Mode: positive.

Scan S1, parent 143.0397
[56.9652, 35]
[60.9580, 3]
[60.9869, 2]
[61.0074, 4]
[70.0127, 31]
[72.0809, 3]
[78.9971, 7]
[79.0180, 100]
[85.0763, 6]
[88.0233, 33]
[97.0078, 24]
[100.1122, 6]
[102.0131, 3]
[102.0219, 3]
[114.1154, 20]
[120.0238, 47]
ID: Unassigned. Retention 12.0 min.

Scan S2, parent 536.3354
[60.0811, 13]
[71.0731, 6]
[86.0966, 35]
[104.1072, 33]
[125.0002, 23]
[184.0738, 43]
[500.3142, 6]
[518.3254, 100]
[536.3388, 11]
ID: A weak lead: LPC 18:2;O, C26H50NO8P, [M+H]+. Estimated probability 0.91. Retention 16.6 min.
Peaks: m/z 60.0811 C3H10N+ | m/z 86.0966 C5H12N+ | m/z 104.1072 C5H14NO+ | m/z 125.0002 C2H6O4P+ | m/z 184.0738 C5H15NO4P+ | m/z 500.3142 C26H47NO6P+ (2 H2O lost) | m/z 518.3254 C26H49NO7P+ (H2O lost) | m/z 536.3388 C26H51NO8P+ precursor

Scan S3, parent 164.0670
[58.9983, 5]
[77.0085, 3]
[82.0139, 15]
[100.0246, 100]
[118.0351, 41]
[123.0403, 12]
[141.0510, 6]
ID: Probably not a sample metabolite as such: magnesium adduct ion, MgC6H10N3O+. Estimated probability 0.56. Retention 16.2 min.

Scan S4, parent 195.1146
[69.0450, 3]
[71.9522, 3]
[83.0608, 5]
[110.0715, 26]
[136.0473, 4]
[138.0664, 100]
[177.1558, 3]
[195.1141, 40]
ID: No annotation. Retention 16.1 min.

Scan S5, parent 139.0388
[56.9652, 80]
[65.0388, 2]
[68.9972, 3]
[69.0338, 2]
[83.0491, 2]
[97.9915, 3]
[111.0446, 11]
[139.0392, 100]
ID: Best ion formula, uncertain: C7H7O3+. A better scan would help confirm this. Retention 12.3 min.

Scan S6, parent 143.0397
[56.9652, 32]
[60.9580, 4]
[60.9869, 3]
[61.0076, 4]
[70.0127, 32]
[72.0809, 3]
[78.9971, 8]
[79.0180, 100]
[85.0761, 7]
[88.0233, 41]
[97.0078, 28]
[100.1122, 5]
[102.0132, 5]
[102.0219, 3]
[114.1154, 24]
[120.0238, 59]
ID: Unknown. Retention 11.2 min.

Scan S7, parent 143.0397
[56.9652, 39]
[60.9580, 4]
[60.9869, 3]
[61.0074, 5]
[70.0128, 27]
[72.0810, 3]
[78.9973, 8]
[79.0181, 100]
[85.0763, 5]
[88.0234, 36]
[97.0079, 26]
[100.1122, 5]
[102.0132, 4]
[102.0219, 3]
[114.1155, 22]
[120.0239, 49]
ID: No annotation. Retention 11.6 min.

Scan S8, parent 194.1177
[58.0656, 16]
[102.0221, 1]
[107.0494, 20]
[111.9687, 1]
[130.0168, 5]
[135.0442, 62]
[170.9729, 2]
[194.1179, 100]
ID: Ion C11H16NO2+, likely [M]+ of C11H16NO2; structure open. Estimated probability 0.87. Retention 12.3 min.
Candidates for C11H16NO2 [M]+, with the chance of each: (4-carboxyphenyl)methyl-trimethylazanium, C[N+](C)(C)Cc1ccc(C(=O)O)cc1 (52%) | (3-carboxyphenyl)methyl-trimethylazanium, C[N+](C)(C)Cc1cccc(C(=O)O)c1 (6%) | something else (42%)
Peaks: m/z 58.0656 C3H8N+ | m/z 107.0494 C7H7O+ (C4H9NO lost) | m/z 135.0442 C8H7O2+ (C3H9N lost) | m/z 194.1179 C11H16NO2+ precursor

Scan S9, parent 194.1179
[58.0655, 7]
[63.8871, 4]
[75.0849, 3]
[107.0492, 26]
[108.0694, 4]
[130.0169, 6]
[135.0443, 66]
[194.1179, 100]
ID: Ion C11H16NO2+, likely [M]+ of C11H16NO2; structure open. Estimated probability 0.86. Retention 10.7 min.
Candidates for C11H16NO2 [M]+, with the chance of each: (4-carboxyphenyl)methyl-trimethylazanium, C[N+](C)(C)Cc1ccc(C(=O)O)cc1 (51%) | (3-carboxyphenyl)methyl-trimethylazanium, C[N+](C)(C)Cc1cccc(C(=O)O)c1 (6%) | something else (43%)
Peaks: m/z 58.0655 C3H8N+ | m/z 107.0492 C7H7O+ (C4H9NO lost) | m/z 135.0443 C8H7O2+ (C3H9N lost) | m/z 194.1179 C11H16NO2+ precursor

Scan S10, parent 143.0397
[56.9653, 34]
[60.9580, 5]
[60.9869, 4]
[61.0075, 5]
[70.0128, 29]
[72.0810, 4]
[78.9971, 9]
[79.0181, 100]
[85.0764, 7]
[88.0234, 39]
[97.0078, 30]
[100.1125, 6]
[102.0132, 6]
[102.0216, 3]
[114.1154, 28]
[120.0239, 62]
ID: Not annotated. Retention 10.8 min.

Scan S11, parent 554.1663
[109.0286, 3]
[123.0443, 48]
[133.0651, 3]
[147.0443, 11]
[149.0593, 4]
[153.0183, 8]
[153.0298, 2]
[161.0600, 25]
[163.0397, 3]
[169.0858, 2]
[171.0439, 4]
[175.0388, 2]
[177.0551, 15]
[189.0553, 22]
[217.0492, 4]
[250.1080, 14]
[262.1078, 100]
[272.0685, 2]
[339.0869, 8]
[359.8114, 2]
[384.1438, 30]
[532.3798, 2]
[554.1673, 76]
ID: [M+H]+ of C28H27NO11; best candidate, uncertain: Purines I-IV gallate, CCN1C(=O)CCC1c1c(O)cc(O)c2c1OC(c1ccc(O)c(O)c1)C(OC(=O)c1cc(O)c(O)c(O)c1)C2. Likely class: Flavonoids. Estimated probability 0.60. Retention 13.9 min.
Candidates for C28H27NO11 [M+H]+, with the chance of each: Purines I-IV gallate, CCN1C(=O)CCC1c1c(O)cc(O)c2c1OC(c1ccc(O)c(O)c1)C(OC(=O)c1cc(O)c(O)c(O)c1)C2 (60%) | something else (40%)
Peaks: m/z 123.0443 C7H7O2+ | m/z 147.0443 C9H7O2+ | m/z 153.0183 C7H5O4+ | m/z 161.0600 C10H9O2+ | m/z 177.0551 C10H9O3+ | m/z 189.0553 C11H9O3+ | m/z 217.0492 C12H9O4+ | m/z 250.1080 C13H16NO4+ | m/z 262.1078 C14H16NO4+ | m/z 339.0869 C19H15O6+ | m/z 384.1438 C21H22NO6+ | m/z 554.1673 C28H28NO11+ precursor

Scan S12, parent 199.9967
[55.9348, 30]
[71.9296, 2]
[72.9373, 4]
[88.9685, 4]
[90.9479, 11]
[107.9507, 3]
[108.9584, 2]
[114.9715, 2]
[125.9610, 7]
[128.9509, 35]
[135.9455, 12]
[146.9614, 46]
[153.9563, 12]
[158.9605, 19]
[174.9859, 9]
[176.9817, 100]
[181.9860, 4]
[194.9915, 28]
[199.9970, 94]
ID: Likely inorganic or metal-containing ion. Estimated probability 0.80. Retention 11.5 min.

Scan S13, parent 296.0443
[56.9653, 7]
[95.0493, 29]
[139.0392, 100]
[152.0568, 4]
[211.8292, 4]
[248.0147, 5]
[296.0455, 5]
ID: Small ions: 139.0392 C7H7O3+, 95.0493 C6H7O+. Retention 13.2 min.

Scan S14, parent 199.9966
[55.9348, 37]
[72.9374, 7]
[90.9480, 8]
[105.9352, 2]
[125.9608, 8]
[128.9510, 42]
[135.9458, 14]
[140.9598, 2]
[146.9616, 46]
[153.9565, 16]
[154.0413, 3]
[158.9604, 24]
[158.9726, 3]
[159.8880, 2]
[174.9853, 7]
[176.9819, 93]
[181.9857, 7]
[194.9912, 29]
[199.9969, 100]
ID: Likely inorganic or metal-containing ion. Estimated probability 0.80. Retention 10.9 min.

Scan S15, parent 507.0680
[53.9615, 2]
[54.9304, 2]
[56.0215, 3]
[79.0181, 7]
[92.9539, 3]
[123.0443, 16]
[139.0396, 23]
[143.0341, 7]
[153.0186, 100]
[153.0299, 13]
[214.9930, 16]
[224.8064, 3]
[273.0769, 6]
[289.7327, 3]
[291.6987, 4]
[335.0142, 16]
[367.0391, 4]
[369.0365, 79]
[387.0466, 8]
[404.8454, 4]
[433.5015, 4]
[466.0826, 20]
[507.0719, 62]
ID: Small ions: 153.0299 C6H5N2O3+, 143.0341 C6H7O4+, 139.0396 C7H7O3+, 123.0443 C7H7O2+, 79.0181 C5H3O+. Retention 12.4 min.

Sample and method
Organism or sample type: Camellia sinensis
MS platform: Thermo Q-Exactive Focus
This injection: treatment: Liubao tea; time: 4 years storage; factory: Guangxi Zhuang Autonomous Region Wu Zhou Tea Factory; material: dark tea leaves
Study: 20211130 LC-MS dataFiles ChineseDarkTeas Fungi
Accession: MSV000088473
